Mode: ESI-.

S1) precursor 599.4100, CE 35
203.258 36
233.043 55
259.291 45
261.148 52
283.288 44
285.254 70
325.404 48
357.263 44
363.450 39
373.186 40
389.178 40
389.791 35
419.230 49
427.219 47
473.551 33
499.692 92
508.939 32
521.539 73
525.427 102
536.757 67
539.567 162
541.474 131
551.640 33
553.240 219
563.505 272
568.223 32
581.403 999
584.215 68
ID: Best ion formula, uncertain: C40H55O4-. Retention 98.3 min.
Candidates for C40H56O4 [M-H]-, with the chance of each: violaxanthin, CC(C=CC=C(C)C=CC12OC1(C)CC(O)CC2(C)C)=CC=CC=C(C)C=CC=C(C)C=CC12OC1(C)CC(O)CC2(C)C 9%; 9'-cis-neoxanthin, CC(C=C=C1C(C)(C)CC(O)CC1(C)O)=CC=CC(C)=CC=CC=C(C)C=CC=C(C)C=CC12OC1(C)CC(O)CC2(C)C 3%; something else 88%
Fragment ions: 581.403: C40H53O3- loss of H2O

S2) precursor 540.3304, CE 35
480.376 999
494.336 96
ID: Best ion formula, uncertain: C25H51NO9P-. Much of the strong signal is not assigned to this ion. Retention 95.4 min.

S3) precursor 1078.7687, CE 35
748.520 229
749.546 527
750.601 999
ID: Tentatively the lipid PS 53:5 (C59H106NO10P, [M+CH3COO]-). Retention 98.8 min.
Fragment ions: 750.601: C41H85NO8P-

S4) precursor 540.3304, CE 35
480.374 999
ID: Best ion formula, uncertain: C25H51NO9P-. A better scan would help confirm this. Much of the strong signal is not assigned to this ion. Retention 94.5 min.

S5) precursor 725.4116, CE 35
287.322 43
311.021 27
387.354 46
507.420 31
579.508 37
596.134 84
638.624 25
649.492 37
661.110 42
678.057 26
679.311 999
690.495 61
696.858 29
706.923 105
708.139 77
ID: Best ion formula, uncertain: C38H61O13-. Much of the strong signal is not assigned to this ion. Retention 95.6 min.

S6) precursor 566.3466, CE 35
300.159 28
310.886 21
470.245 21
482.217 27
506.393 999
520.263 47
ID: Best ion formula, uncertain: C27H53NO9P-. A better scan would help confirm this. Much of the strong signal is not assigned to this ion. Retention 95.0 min.

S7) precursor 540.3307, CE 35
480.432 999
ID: Best ion formula, uncertain: C25H51NO9P-. A better scan would help confirm this. Much of the strong signal is not assigned to this ion. Retention 94.5 min.

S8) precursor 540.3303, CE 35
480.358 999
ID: Best ion formula, uncertain: C25H51NO9P-. A better scan would help confirm this. Retention 94.0 min.

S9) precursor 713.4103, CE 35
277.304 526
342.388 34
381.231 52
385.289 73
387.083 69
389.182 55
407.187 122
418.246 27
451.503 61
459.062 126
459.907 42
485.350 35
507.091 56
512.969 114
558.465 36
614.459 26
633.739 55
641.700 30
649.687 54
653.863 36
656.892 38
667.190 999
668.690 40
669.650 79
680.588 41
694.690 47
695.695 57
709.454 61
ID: Best ion formula, uncertain: C37H61O13-. Much of the strong signal is not assigned to this ion. Retention 95.7 min.

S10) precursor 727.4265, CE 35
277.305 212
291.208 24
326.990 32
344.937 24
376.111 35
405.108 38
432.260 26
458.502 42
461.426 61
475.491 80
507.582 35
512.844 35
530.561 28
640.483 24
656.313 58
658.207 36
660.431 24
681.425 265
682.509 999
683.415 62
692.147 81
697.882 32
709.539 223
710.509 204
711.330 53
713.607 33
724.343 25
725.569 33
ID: Best ion formula, uncertain: C38H63O13-. Much of the strong signal is not assigned to this ion. Retention 98.7 min.

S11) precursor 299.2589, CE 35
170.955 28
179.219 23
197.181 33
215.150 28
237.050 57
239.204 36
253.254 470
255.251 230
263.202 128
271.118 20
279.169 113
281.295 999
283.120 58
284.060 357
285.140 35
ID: Best ion formula, uncertain: C18H35O3-. Much of the strong signal is not assigned to this ion. Retention 98.1 min.

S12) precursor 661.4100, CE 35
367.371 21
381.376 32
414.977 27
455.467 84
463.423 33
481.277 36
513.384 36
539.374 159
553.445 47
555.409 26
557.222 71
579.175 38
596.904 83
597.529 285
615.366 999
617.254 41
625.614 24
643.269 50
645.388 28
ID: Best ion formula, uncertain: C41H57O7-. Retention 99.2 min.

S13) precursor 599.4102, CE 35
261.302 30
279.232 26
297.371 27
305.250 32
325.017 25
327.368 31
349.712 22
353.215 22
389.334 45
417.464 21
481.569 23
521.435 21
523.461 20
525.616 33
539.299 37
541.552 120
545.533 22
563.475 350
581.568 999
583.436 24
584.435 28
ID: Best ion formula, uncertain: C40H55O4-. Much of the strong signal is not assigned to this ion. Retention 99.3 min.

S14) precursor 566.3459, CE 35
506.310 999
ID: Best ion formula, uncertain: C27H53NO9P-. A better scan would help confirm this. Much of the strong signal is not assigned to this ion. Retention 94.2 min.

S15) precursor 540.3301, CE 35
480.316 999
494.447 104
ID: The ion is C25H51NO9P-. Retention 95.8 min.

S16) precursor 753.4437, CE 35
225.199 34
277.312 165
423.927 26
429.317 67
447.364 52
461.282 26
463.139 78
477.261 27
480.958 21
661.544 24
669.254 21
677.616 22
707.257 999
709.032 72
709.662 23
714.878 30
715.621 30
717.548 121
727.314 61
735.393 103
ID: Best ion formula, uncertain: C40H65O13-. A better scan would help confirm this. Much of the strong signal is not assigned to this ion. Retention 100.6 min.

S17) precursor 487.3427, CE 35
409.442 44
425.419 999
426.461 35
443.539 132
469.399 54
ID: Best ion formula, uncertain: C30H47O5-. Much of the strong signal is not assigned to this ion. Retention 95.9 min.

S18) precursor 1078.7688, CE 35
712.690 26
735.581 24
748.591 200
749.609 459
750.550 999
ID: Best ion formula, uncertain: C61H109NO12P-. A better scan would help confirm this. Retention 98.4 min.

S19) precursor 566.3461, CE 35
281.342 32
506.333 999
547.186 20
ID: Best ion formula, uncertain: C27H53NO9P-. Retention 94.6 min.

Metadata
Listed for the study as a whole: Petroselinum crispum, blank sample
Mass spectrometer: LTQ-FT (Thermo Fisher Scientific)
Run details: treatment: cultivation shelf grown; organism: Petroselinum crispum; tissue: shoot; cultivar: Paramount
Dataset: LC-MS analysis of parsley
Accession: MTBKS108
